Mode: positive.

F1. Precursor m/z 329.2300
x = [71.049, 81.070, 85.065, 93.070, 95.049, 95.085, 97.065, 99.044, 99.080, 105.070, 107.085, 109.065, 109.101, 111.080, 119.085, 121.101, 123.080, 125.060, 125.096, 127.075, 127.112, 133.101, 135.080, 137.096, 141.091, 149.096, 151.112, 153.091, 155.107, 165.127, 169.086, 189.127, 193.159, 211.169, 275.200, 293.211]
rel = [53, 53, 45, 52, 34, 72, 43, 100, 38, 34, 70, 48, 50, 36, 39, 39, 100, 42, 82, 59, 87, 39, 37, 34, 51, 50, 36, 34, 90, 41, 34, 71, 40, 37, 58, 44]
ion = ["C4H7O+", "C6H9+", "C5H9O+", "C7H9+", "C6H7O+", "C7H11+", "C6H9O+", "C5H7O2+", "C6H11O+", "C8H9+", "C8H11+", "C7H9O+", "C8H13+", "C7H11O+", "C9H11+", "", "", "C7H9O2+", "", "C7H11O2+", "C8H15O+", "", "", "C9H13O+", "C8H13O2+", "C10H13O+", "C10H15O+", "C9H13O2+", "C9H15O2+", "C11H17O+", "C9H13O3+", "", "C13H21O+", "C13H23O2+", "C18H27O2+", "C18H29O3+"]
Result: Likely formula C18H32O5 ([M+H]+, ion C18H33O5+). Estimated probability 0.82. It comes off at 2.5 min.

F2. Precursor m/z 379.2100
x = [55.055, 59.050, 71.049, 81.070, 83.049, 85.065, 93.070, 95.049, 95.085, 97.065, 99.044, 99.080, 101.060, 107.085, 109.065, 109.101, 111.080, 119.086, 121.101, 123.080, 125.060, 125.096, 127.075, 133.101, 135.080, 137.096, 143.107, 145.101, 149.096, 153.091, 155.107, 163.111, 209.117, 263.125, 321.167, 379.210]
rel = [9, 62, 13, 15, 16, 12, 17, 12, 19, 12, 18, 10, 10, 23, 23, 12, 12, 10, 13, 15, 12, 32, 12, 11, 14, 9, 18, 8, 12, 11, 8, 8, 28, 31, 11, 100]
ion = ["C4H7+", "C3H7O+", "C4H7O+", "C6H9+", "C5H7O+", "C5H9O+", "C7H9+", "C6H7O+", "C7H11+", "C6H9O+", "C5H7O2+", "C6H11O+", "C5H9O2+", "C8H11+", "C7H9O+", "C8H13+", "C7H11O+", "C9H11+", "", "", "C7H9O2+", "", "C7H11O2+", "", "", "C9H13O+", "C8H15O2+", "C11H13+", "C10H13O+", "C9H13O2+", "C9H15O2+", "C11H15O+", "C12H17O3+", "C13H20NaO4+", "C16H26NaO5+", "C19H32NaO6+ precursor"]
Result: Best ion formula, uncertain: C19H32NaO6+. This ion alone may not settle the call. Estimated probability 0.53. It comes off at 2.5 min.

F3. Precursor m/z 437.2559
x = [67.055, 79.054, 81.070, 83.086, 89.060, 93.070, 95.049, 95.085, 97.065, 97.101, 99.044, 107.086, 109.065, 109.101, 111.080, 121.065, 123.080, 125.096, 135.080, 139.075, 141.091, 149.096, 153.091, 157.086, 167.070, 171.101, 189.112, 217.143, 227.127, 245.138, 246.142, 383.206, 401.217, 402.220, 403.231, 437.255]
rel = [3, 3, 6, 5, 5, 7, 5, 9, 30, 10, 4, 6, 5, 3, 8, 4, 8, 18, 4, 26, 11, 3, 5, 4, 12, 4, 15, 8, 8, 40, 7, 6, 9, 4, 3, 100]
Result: By mass alone: 109.101 C8H13+, 107.086 C8H11+, 97.101 C7H13+, 95.085 C7H11+, 93.070 C7H9+, 89.060 C4H9O2+, 83.086 C6H11+, 81.070 C6H9+, 79.054 C6H7+, 67.055 C5H7+. Candidate ion formulas, none certain: C21H41O7S+ (88% of fragment height). It comes off at 2.6 min.

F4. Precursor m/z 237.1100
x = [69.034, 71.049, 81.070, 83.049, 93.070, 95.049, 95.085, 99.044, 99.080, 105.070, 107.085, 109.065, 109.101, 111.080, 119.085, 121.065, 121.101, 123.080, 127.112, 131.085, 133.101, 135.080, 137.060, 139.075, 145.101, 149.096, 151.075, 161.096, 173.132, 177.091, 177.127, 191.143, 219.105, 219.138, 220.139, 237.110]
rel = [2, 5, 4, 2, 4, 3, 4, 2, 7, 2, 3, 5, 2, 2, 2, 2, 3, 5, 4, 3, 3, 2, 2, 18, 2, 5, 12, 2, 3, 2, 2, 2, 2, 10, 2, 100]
ion = ["C4H5O+", "C4H7O+", "C6H9+", "C5H7O+", "C7H9+", "C6H7O+", "C7H11+", "C5H7O2+", "C6H11O+", "C8H9+", "C8H11+", "C7H9O+", "C8H13+", "C7H11O+", "C9H11+", "C8H9O+", "", "", "C8H15O+", "C10H11+", "", "", "C8H9O2+", "C8H11O2+", "C11H13+", "C10H13O+", "C9H11O2+", "C11H13O+", "", "C11H13O2+", "", "", "", "", "", "C11H18NaO4+ precursor"]
Result: Best ion formula, uncertain: C11H18NaO4+. This ion alone may not settle the call. Estimated probability 0.70. It comes off at 2.6 min.

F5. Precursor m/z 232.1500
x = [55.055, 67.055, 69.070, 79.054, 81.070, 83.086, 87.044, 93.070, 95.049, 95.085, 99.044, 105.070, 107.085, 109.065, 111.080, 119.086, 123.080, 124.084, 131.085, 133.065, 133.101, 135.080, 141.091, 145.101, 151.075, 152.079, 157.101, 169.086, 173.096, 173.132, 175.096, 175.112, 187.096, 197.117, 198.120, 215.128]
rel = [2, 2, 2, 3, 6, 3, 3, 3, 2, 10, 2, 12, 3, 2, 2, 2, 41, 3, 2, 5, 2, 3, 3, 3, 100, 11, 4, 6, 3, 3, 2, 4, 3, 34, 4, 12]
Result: Unknown. It comes off at 2.6 min.

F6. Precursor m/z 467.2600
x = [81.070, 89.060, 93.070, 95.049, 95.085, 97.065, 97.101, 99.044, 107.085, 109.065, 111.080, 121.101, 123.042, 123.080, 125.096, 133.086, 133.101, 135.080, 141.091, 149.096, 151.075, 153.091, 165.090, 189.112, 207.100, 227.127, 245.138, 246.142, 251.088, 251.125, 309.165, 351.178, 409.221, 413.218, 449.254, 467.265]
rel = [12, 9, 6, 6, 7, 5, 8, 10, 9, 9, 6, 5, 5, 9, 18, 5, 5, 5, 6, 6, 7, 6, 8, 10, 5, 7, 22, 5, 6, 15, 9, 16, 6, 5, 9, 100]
ion = ["C6H9+", "C4H9O2+", "C7H9+", "C6H7O+", "C7H11+", "C6H9O+", "C7H13+", "C5H7O2+", "C8H11+", "C7H9O+", "C7H11O+", "", "C5H8NaO2+", "", "", "", "", "", "C8H13O2+", "C10H13O+", "C9H11O2+", "C9H13O2+", "C10H13O2+", "C9H17O4+", "C10H16NaO3+", "C12H19O4+", "C12H21O5+", "", "C11H16NaO5+", "C12H20NaO4+", "C15H26NaO5+", "C17H28NaO6+", "", "", "C23H38NaO7+", "C23H40NaO8+ precursor"]
Result: Likely formula C23H40O8 ([M+Na]+, ion C23H40NaO8+). A better scan would help confirm this. Estimated probability 0.73. It comes off at 2.6 min.

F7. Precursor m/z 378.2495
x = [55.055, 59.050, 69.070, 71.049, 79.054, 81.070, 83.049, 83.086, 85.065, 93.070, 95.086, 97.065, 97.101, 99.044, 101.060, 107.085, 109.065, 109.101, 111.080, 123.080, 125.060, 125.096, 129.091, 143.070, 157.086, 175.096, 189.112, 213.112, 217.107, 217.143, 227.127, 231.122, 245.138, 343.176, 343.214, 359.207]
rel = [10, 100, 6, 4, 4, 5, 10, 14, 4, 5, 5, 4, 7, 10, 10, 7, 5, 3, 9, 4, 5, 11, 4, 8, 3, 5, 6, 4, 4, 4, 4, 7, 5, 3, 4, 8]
ion = ["C4H7+", "C3H7O+", "C5H9+", "C4H7O+", "", "C6H9+", "C5H7O+", "C6H11+", "", "C7H9+", "C7H11+", "C6H9O+", "C7H13+", "C5H7O2+", "C5H9O2+", "C8H11+", "C7H9O+", "", "C7H11O+", "", "C7H9O2+", "", "", "C7H11O3+", "", "C8H15O4+", "C9H17O4+", "", "C10H17O5+", "", "", "C11H19O5+", "C12H21O5+", "", "", ""]
Result: Likely formula C18H32O7 ([M+NH4]+, ion C18H36NO7+). Estimated probability 0.87. It comes off at 2.6 min.

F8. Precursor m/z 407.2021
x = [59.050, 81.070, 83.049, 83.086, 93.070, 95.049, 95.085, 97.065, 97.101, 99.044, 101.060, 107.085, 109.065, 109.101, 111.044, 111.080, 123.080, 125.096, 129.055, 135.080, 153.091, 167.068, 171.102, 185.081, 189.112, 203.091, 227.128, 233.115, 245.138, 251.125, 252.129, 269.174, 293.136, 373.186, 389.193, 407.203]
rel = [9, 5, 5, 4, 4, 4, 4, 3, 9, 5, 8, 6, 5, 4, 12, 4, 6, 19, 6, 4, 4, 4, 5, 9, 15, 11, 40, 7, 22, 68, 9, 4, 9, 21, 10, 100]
ion = ["C3H7O+", "C6H9+", "C5H7O+", "C6H11+", "C7H9+", "C6H7O+", "C7H11+", "C6H9O+", "C7H13+", "C5H7O2+", "C5H9O2+", "C8H11+", "C7H9O+", "C8H13+", "C6H7O2+", "C7H11O+", "", "", "C6H9O3+", "", "C9H13O2+", "C7H12NaO3+", "C9H15O3+", "C9H13O4+", "C9H17O4+", "C9H15O5+", "C12H19O4+", "C12H18NaO3+", "C12H21O5+", "C12H20NaO4+", "", "C15H25O4+", "C14H22NaO5+", "", "C20H30NaO6+", "C20H32NaO7+ precursor"]
Result: Likely formula C20H32O7 ([M+Na]+, ion C20H32NaO7+). A better scan would help confirm this. Estimated probability 0.73. It comes off at 2.6 min.

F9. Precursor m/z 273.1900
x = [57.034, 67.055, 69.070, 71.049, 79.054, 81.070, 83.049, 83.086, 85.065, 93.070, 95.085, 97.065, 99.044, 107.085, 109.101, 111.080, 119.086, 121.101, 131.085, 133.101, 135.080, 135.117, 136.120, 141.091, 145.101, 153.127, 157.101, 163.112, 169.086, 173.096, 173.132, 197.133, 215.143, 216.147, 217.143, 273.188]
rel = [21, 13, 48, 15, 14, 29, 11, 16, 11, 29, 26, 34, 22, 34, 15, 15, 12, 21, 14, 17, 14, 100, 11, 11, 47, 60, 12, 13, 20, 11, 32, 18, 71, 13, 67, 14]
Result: By mass alone: 109.101 C8H13+, 95.085 C7H11+, 83.086 C6H11+, 81.070 C6H9+, 69.070 C5H9+, 67.055 C5H7+, 57.034 C3H5O+. It comes off at 2.6 min.

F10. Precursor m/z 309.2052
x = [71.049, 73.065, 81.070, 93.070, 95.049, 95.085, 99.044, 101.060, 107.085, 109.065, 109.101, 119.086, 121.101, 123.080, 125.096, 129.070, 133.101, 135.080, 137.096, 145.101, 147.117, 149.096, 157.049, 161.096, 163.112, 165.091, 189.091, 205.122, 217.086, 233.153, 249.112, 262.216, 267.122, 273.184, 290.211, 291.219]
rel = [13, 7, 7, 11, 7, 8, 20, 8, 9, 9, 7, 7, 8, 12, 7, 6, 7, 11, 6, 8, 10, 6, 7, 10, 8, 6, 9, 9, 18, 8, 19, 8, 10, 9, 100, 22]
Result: Ion formula C18H29O4+; adduct and structure open. A better scan would help confirm this. It comes off at 2.6 min.

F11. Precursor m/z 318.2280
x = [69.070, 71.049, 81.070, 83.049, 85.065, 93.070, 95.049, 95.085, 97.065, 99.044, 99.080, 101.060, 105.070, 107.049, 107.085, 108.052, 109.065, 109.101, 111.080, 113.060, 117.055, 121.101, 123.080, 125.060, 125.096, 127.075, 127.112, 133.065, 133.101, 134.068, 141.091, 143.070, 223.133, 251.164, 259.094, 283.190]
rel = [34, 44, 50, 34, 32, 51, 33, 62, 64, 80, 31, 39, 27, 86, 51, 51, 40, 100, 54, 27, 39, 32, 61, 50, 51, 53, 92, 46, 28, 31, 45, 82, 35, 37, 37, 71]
ion = ["C5H9+", "C4H7O+", "C6H9+", "C5H7O+", "C5H9O+", "C7H9+", "C6H7O+", "C7H11+", "C6H9O+", "C5H7O2+", "C6H11O+", "C5H9O2+", "C8H9+", "C7H7O+", "C8H11+", "", "C7H9O+", "C8H13+", "C7H11O+", "C6H9O2+", "C5H9O3+", "", "", "C7H9O2+", "", "C7H11O2+", "C8H15O+", "C9H9O+", "", "", "C8H13O2+", "C7H11O3+", "C13H19O3+", "C15H23O3+", "", "C16H27O4+"]
Result: Best ion formula, uncertain: C16H32NO5+. This ion alone may not settle the call. Estimated probability 0.83. It comes off at 2.6 min.

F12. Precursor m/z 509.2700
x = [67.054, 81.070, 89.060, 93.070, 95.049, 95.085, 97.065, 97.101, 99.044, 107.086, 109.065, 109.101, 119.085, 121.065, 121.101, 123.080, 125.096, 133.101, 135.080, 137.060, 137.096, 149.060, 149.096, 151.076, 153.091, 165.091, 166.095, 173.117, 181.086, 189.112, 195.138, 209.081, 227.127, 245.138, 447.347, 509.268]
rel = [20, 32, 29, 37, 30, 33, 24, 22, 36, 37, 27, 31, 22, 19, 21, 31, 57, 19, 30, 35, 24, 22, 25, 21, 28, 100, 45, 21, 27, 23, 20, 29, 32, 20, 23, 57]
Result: By mass alone: 119.085 C9H11+, 109.101 C8H13+, 107.086 C8H11+, 97.101 C7H13+, 95.085 C7H11+, 93.070 C7H9+, 89.060 C4H9O2+, 81.070 C6H9+, 67.054 C5H7+. Often a marker: 89.060 (polyethylene glycol unit); isomers are possible. Candidate ion formulas, none certain: C22H41N2O11+ (100% of fragment height). It comes off at 2.6 min.

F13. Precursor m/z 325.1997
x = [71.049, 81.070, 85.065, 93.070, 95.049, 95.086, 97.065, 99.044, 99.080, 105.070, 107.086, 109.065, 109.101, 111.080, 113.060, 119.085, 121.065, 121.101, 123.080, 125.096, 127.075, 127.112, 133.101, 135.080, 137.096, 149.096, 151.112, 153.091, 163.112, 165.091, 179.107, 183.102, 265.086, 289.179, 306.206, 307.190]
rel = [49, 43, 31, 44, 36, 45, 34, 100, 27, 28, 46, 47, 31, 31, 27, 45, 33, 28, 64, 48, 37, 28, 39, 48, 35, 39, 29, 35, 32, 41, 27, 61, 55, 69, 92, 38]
ion = ["C4H7O+", "C6H9+", "C5H9O+", "C7H9+", "C6H7O+", "C7H11+", "C6H9O+", "C5H7O2+", "C6H11O+", "C8H9+", "C8H11+", "C7H9O+", "C8H13+", "C7H11O+", "C6H9O2+", "C9H11+", "C8H9O+", "", "", "", "C7H11O2+", "C8H15O+", "", "", "C9H13O+", "C10H13O+", "C10H15O+", "C9H13O2+", "C11H15O+", "C10H13O2+", "C11H15O2+", "C10H15O3+", "", "C18H25O3+", "", "C18H27O4+"]
Result: Ion formula C18H29O5+; adduct and structure open. A better scan would help confirm this. Estimated probability 0.91. It comes off at 2.6 min.

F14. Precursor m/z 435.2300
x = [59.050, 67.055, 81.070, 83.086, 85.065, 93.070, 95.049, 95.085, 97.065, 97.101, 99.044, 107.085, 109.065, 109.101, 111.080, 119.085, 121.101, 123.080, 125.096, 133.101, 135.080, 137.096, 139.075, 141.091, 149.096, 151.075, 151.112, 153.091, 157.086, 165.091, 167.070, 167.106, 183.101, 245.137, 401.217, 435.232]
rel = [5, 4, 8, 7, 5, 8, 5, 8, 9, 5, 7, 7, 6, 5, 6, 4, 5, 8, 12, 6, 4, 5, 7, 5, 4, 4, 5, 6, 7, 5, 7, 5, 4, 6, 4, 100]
ion = ["C3H7O+", "C5H7+", "C6H9+", "C6H11+", "C5H9O+", "C7H9+", "C6H7O+", "C7H11+", "C6H9O+", "C7H13+", "C5H7O2+", "C8H11+", "C7H9O+", "C8H13+", "C7H11O+", "C9H11+", "", "", "", "", "", "C9H13O+", "C8H11O2+", "C8H13O2+", "C10H13O+", "C9H11O2+", "C10H15O+", "C9H13O2+", "C8H13O3+", "C10H13O2+", "C9H11O3+", "C10H15O2+", "C10H15O3+", "", "", "C26H36KO3+ precursor"]
Result: Best ion formula, uncertain: C26H36KO3+. This ion alone may not settle the call. Estimated probability 0.67. It comes off at 2.7 min.

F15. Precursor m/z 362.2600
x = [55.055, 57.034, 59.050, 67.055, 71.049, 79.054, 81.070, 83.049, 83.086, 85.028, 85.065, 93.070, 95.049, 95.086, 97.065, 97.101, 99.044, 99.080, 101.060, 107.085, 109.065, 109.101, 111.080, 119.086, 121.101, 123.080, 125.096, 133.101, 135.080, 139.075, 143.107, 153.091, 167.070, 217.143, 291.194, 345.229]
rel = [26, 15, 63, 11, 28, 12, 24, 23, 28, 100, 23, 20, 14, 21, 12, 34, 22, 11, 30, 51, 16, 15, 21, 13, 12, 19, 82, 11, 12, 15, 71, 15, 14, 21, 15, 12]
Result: By mass alone: 119.086 C9H11+, 109.101 C8H13+, 107.085 C8H11+, 97.101 C7H13+, 95.086 C7H11+, 93.070 C7H9+, 85.028 C4H5O2+, 83.086 C6H11+, 81.070 C6H9+, 79.054 C6H7+, 67.055 C5H7+, 59.050 C3H7O+, 57.034 C3H5O+, 55.055 C4H7+. It comes off at 2.7 min.

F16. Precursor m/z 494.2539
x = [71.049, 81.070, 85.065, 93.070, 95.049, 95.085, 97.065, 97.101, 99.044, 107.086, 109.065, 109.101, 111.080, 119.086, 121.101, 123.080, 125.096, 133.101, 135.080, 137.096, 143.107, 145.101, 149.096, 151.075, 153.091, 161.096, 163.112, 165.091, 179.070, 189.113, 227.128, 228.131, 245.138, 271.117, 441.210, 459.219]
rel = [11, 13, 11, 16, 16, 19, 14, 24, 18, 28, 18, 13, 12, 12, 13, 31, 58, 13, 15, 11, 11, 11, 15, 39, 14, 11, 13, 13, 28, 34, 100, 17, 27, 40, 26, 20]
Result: Mass differences fit H2O + NH3 to 459.219. Candidate ion formulas, none certain: C29H36NO6+ (91% of fragment height). Assuming C29H36NO6+: main product ions: 459.219 C29H31O5+, 271.117 C13H19O6+, 245.138 C12H21O5+, 227.128 C12H19O4+, 189.113 C9H17O4+, 179.070 C10H11O3+, 165.091 C10H13O2+, 163.112 C11H15O+, 161.096 C11H13O+, 153.091 C9H13O2+, 151.075 C9H11O2+, 149.096 C10H13O+, 145.101 C11H13+, 143.107 C8H15O2+, 137.096 C9H13O+, 119.086 C9H11+, 111.080 C7H11O+, 109.101 C8H13+, 109.065 C7H9O+, 107.086 C8H11+, 99.044 C5H7O2+, 97.101 C7H13+, 97.065 C6H9O+, 95.085 C7H11+, 95.049 C6H7O+, 93.070 C7H9+, 85.065 C5H9O+, 81.070 C6H9+, 71.049 C4H7O+. It comes off at 2.7 min.

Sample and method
Source: Homo sapiens
MS platform: Q Exactive
Method: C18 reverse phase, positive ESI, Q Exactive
Material: oral cavity swab
Time: day 6
Extract: ethanol-water (9:1)
MassIVE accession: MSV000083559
